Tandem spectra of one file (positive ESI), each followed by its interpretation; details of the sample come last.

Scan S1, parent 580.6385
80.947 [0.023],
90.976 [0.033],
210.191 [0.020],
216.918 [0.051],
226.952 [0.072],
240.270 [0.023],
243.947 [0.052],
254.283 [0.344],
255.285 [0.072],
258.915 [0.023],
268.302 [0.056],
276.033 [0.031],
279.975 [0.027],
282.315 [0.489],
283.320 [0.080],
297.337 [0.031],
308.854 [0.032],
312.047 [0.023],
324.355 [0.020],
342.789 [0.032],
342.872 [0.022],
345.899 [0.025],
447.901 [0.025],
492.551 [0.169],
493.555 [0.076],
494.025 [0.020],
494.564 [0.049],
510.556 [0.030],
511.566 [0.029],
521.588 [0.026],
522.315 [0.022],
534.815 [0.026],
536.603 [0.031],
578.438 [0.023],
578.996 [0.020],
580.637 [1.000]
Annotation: Best ion formula, uncertain: C39H82NO+. This scan alone may not settle the call. Observed at 13.8 min.

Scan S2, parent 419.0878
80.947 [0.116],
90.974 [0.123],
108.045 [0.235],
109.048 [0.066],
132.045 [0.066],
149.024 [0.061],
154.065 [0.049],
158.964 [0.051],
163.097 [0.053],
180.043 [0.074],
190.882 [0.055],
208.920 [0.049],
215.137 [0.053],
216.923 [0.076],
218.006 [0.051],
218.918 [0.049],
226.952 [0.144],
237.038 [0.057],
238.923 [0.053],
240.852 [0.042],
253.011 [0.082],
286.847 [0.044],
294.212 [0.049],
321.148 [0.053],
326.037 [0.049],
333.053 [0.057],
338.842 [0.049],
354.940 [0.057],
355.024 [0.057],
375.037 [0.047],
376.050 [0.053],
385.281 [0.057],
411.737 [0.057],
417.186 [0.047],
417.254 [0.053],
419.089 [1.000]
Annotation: Fragments with one fitting formula: 163.097 C7H15O4+, 108.045 C6H6NO+. Formula: undetermined. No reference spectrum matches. Observed at 14.1 min.

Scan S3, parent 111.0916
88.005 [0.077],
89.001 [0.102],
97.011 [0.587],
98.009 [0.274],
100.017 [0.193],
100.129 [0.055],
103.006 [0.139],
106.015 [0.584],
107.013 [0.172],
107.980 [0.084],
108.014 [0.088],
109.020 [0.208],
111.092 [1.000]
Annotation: Best ion formula, uncertain: C6H11N2+. This spectrum alone may not be enough to confirm it. Observed at 14.1 min.

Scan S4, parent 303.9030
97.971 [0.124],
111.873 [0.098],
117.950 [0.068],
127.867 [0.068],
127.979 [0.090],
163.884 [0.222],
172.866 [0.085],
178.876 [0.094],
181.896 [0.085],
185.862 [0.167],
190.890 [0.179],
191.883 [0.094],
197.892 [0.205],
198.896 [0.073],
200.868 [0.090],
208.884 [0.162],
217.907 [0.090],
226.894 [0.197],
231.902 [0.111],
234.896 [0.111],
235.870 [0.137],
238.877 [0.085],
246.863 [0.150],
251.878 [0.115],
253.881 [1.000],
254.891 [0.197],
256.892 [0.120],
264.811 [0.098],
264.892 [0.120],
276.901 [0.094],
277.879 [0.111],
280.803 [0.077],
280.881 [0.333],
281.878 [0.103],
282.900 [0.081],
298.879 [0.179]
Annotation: Likely inorganic or metal-containing ion. Confidence 0.65. Observed at 15.0 min.

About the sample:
Species: Citrus sinensis
MS platform: maXis 4G
Preparation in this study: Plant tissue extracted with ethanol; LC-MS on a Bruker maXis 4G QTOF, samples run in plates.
Run details: health: Unclassified; material: Budwood; genotype: rootstock: Swingle; strain: Valencia; hlb disease rating: 2.5
Project: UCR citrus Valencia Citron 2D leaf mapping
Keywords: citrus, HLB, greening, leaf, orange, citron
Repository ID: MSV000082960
